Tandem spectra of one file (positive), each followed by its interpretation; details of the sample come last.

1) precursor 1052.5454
120.0809 7
217.1339 14 C13H17N2O+
227.1032 34
245.1292 15 C14H17N2O2+
247.1445 9 C14H19N2O2+
265.1554 8 C14H21N2O3+
316.1664 10 C17H22N3O3+
318.1816 10 C17H24N3O3+
326.1718 40
327.1756 7
415.2339 8
471.2245 18
473.2397 9
491.2509 100
492.2538 28
534.3079 9
562.3027 16
570.2921 18
571.2962 7
735.3712 87
736.3748 37
737.3774 9
788.3976 8
806.4083 22
807.4114 11
887.4662 15
888.4695 8
1052.5446 56 precursor
What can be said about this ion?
[M+H]+ of C55H73N9O12; a weak lead is CC(NC(=O)C(NC(=O)C(N)Cc1ccccc1)C(C)C)C(=O)N1CCCC1C(=O)NC(Cc1ccccc1)C(=O)N1CCCC1C(=O)NC(CCC(=O)O)C(=O)NC(C(=O)NC(Cc1ccccc1)C(=O)O)C(C)C or something close to it. Class: Carboxylic acids and derivatives. It comes off at 4.7 min.
Candidates for C55H73N9O12 [M+H]+, with the chance of each: 0.67 CC(NC(=O)C(NC(=O)C(N)Cc1ccccc1)C(C)C)C(=O)N1CCCC1C(=O)NC(Cc1ccccc1)C(=O)N1CCCC1C(=O)NC(CCC(=O)O)C(=O)NC(C(=O)NC(Cc1ccccc1)C(=O)O)C(C)C | 0.33 something else

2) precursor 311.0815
92.0497 12 C6H6N+ from *c1ccc(N)cc1
108.0444 33 C6H6NO+
154.0612 10 C6H8N3O2+ from *Nc1cc(OC)nc(OC)n1
155.0689 6
156.0115 37 C6H6NO2S+ from *S(=O)(=O)c1ccc(N)cc1
156.0768 100 C6H10N3O2+ from *Nc1cc(OC)nc(OC)n1
157.0796 6
173.0584 8
218.0231 9 C6H8N3O4S+ from *S(=O)(=O)Nc1cc(OC)nc(OC)n1
230.0804 4
245.1033 12 C12H13N4O2+ (H2O2S lost)
311.0809 19 precursor
Annotation?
Likely Sulfadimethoxine, COc1cc(NS(=O)(=O)c2ccc(N)cc2)nc(OC)n1 (C12H14N4O4S, [M+H]+). Class: Benzene and substituted derivatives. It comes off at 4.7 min.
Candidates for C12H14N4O4S [M+H]+, with the chance of each: 0.79 Sulfadimethoxine, COc1cc(NS(=O)(=O)c2ccc(N)cc2)nc(OC)n1 | 0.09 sulphamoprine, COc1cc(OC)nc(NS(=O)(=O)c2ccc(N)cc2)n1 | 0.05 Sulfadoxine, COc1ncnc(NS(=O)(=O)c2ccc(N)cc2)c1OC | 0.07 something else

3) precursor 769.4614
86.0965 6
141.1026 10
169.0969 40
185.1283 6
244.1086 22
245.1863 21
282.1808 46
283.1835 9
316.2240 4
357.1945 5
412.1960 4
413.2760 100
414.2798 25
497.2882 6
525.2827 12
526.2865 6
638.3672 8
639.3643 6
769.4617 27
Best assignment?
Low-mass fragments fit 141.1026 C7H13N2O+, 86.0965 C5H12N+. It comes off at 4.7 min.

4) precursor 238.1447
109.0649 11 C7H9O+
136.1126 26 C9H14N+
148.0755 12 C9H10NO+ (C4H10O2 lost)
150.1292 4
178.1228 100 C11H16NO+ (C2H4O2 lost)
179.1263 15
238.1462 5 precursor
Annotation?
C13H20NO3+; most likely C13H19NO3 as [M+H]+. No structure assigned. It comes off at 5.5 min.

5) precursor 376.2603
125.0710 2 C6H9N2O+
126.0549 2 C6H8NO2+
208.1452 3 C11H18N3O+
209.1293 21 C11H17N2O2+
210.1309 2
218.1296 8 C12H16N3O+
219.1218 2
274.1921 2 C16H24N3O+
275.1761 13 C16H23N2O2+ from *c1cc(NC(=O)C(C)(C)C)cc(NC(=O)C(C)(C)C)c1
276.1802 2
292.2027 30 C16H26N3O2+ from *Nc1cc(NC(=O)C(C)(C)C)cc(NC(=O)C(C)(C)C)c1
293.1876 14 C16H25N2O3+ (C5H9N lost)
294.1897 3
302.1864 33 C17H24N3O2+ (C4H10O lost)
303.1886 7
343.2260 1
358.2509 3 C21H32N3O2+ (H2O lost)
376.2598 100 precursor
Which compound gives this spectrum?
Likely CC(C)(C)C(=O)Nc1cc(NC(=O)C(C)(C)C)cc(NC(=O)C(C)(C)C)c1 (C21H33N3O3, [M+H]+). Class: Benzene and substituted derivatives. It comes off at 5.9 min.
Candidates for C21H33N3O3 [M+H]+, with the chance of each: 0.70 CC(C)(C)C(=O)Nc1cc(NC(=O)C(C)(C)C)cc(NC(=O)C(C)(C)C)c1 | 0.30 something else

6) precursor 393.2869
275.1757 5 C16H23N2O2+
292.1997 10
293.1858 8 C16H25N2O3+
302.1861 11
376.2605 100 C21H34N3O3+ (NH3 lost)
377.2623 19
What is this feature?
[M+NH4]+ of C21H33N3O3; best candidate, uncertain: CC(C)(C)C(=O)Nc1cc(NC(=O)C(C)(C)C)cc(NC(=O)C(C)(C)C)c1. Class: Benzene and substituted derivatives. It comes off at 6.0 min.
Candidates for C21H33N3O3 [M+NH4]+, with the chance of each: 0.67 CC(C)(C)C(=O)Nc1cc(NC(=O)C(C)(C)C)cc(NC(=O)C(C)(C)C)c1 | 0.05 N-[3,5-bis(2-methylbutanoylamino)phenyl]-2-methylbutanamide, CCC(C)C(=O)Nc1cc(NC(=O)C(C)CC)cc(NC(=O)C(C)CC)c1 | 0.28 something else

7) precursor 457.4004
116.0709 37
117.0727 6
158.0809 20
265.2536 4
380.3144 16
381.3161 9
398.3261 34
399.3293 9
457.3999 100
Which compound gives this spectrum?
Mass differences fit C3H9N to 398.3261. Candidate ion formulas, none certain: C26H53N2O4+ 0.63. If right, neutral C26H52N2O4, [M+H]+. Assuming C26H53N2O4+: assigned ions: 398.3261 C23H44NO4+, 380.3144 C23H42NO3+, 265.2536 C18H33O+, 158.0809 C7H12NO3+, 116.0709 C5H10NO2+. It comes off at 6.0 min.

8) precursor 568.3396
86.0969 5 C5H12N+
104.1072 7 C5H14NO+
146.9822 17
184.0737 100 C5H15NO4P+
185.0770 6
383.2557 4 C18H40O6P+
507.2483 21
508.2522 5
566.3229 5
568.3398 4 precursor
Annotation?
Likely the lipid LPC 22:6 (C30H50NO7P, [M+H]+). It comes off at 6.3 min.

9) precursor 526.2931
79.0541 5 C6H7+
81.0702 5 C6H9+
91.0540 8 C7H7+
93.0705 8 C7H9+
95.0858 8 C7H11+
105.0698 10 C8H9+
107.0853 7 C8H11+
117.0705 5 C9H9+
119.0856 12 C9H11+
121.1011 6 C9H13+
129.0700 4 C10H9+
131.0854 10 C10H11+
133.1014 9 C10H13+
135.1170 4 C10H15+
145.1013 9 C11H13+
147.1166 6 C11H15+
159.1166 5 C12H15+
184.0728 14 C5H15NO4P+
185.0765 7
186.0773 10 C8H12NO4+
354.2781 5
385.2738 27 C25H37O3+
386.2763 7
387.2892 100 C25H39O3+
388.2928 19
481.2312 24
482.2348 6
524.3943 6
Best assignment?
Tentative composition C27H45NO7P+. Class: Glycerophospholipids. It comes off at 6.3 min.

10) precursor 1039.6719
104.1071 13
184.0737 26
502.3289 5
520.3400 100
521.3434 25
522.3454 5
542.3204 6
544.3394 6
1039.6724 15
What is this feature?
Tentative composition C52H101N2O14P2+. This scan alone may not settle the call. Some main peaks are unassigned, so the spectrum may be mixed. It comes off at 6.3 min.

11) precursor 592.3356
86.0967 11 C5H12N+
104.1067 27 C5H14NO+
121.0999 5
146.9823 56 C2H5NaO4P+
184.0739 9
240.0987 7
387.2935 18 C28H37N+•
388.2946 6
409.2696 20
489.2444 6
531.2444 12
533.2643 100 C27H43NaO7P+ (C3H9N lost)
534.2647 37
535.2681 7
592.3399 27 precursor
Best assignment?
Tentatively the lipid LPC 22:5 (C30H52NO7P, [M+Na]+). It comes off at 6.5 min.

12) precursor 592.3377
104.1066 34 C5H14NO+
146.9821 19 C2H5NaO4P+
184.0769 10 C12H10NO+
387.2865 8 C23H40NaO3+
409.2698 6
489.2406 6
531.2473 8
533.2650 100 C27H43NaO7P+ (C3H9N lost)
534.2697 26
535.2695 9
592.3417 17 precursor
Identity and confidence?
Tentatively the lipid LPC 22:5 (C30H52NO7P, [M+Na]+). It comes off at 6.6 min.

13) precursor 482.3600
86.0967 15 C5H12N+
104.1073 100 C5H14NO+
124.9996 28 C2H6O4P+
184.0736 100 C5H15NO4P+
185.0769 8
308.2949 6
339.2883 43 C21H39O3+
340.2917 13
482.3607 47 precursor
Identity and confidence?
Likely the lipid LPC O-16:0 (C24H52NO6P, [M+H]+). It comes off at 6.7 min.

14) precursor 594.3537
104.1064 22 C5H14NO+
146.9823 38 C2H5NaO4P+
184.0730 6
389.3083 9
533.2594 9
535.2785 100 C27H45NaO7P+ (C3H9N lost)
536.2856 34 C27H46NaO7P+•
537.2797 5
594.3543 15 precursor
What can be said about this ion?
Tentatively the lipid LPC 22:4 (C30H54NO7P, [M+Na]+). It comes off at 6.7 min.

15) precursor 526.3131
88.0407 6
98.9836 13 H4O4P+
104.1073 13 C5H14NO+
155.0101 16 C3H8O5P+
173.0206 7 C3H10O6P+
184.0735 82 C5H15NO4P+
185.0755 4
341.3052 100 C21H41O3+
342.3096 26
354.3006 7 C21H40NO3+
355.3030 4
524.3704 8
Identity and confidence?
Tentatively the lipid LPS 18:0 (C24H48NO9P, [M+H]+). It comes off at 7.3 min.

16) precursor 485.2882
85.1007 6 C6H13+
98.9822 4
155.0090 17
173.0209 7 C3H10O6P+
257.2500 4
313.2739 100 C19H37O3+
314.2791 19
What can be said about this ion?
Likely the lipid LPG 16:0 (C22H45O9P, [M+H]+). Another ion of the same compound would help confirm this. It comes off at 7.4 min.

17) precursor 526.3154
81.0696 4 C6H9+
88.0369 5
98.9841 7 H4O4P+
104.1067 14 C5H14NO+
106.0509 5 C3H8NO3+
155.0121 26
173.0209 19 C3H10O6P+
184.0742 49 C5H15NO4P+
185.0778 7
267.2702 4
341.3063 100 C21H41O3+
342.3080 25
354.3027 12 C21H40NO3+
421.2717 5 C21H42O6P+
437.2001 8
524.3718 8
Annotation?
Tentatively the lipid LPS 18:0 (C24H48NO9P, [M+H]+). It comes off at 7.4 min.

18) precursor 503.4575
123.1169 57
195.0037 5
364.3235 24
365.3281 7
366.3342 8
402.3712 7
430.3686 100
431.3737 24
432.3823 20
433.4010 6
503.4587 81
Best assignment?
Candidate ion formulas, none certain: C32H59N2O2+ 0.86. If right, neutral C32H58N2O2, [M+H]+. Assuming C32H59N2O2+: peaks explained: 432.3823 C28H50NO2+, 430.3686 C28H48NO2+, 402.3712 C27H48NO+, 364.3235 C23H42NO2+, 123.1169 C9H15+. It comes off at 7.5 min.

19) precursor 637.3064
147.1180 10 C11H15+
337.0244 35 C11H15O8P2+
338.0300 5
393.0862 41 C15H23O8P2+
394.0882 8
469.1163 9 C21H27O8P2+
525.1790 40 C25H35O8P2+
526.1833 12
581.2431 100 C29H43O8P2+ (C4H8 lost)
582.2468 37
583.2497 8
637.3052 27 precursor
What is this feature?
Tentative composition C33H51O8P2+. It comes off at 8.3 min.
Candidates for C33H50O8P2 [M+H]+, with the chance of each: 0.47 CC(C)(C)c1ccc(OP2(=O)OCC3(CO2)COP(=O)(Oc2ccc(C(C)(C)C)cc2C(C)(C)C)OC3)c(C(C)(C)C)c1 | 0.53 something else

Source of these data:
Source: Kyphosus
MS platform: maXis
Method: polar C18, ESI positive, DDA, maXis HD
Gut section: stomach
Extract: 50% MeOH/H2O
Material: gut digesta
Data set: Fishgut Samples from Kona June 2019
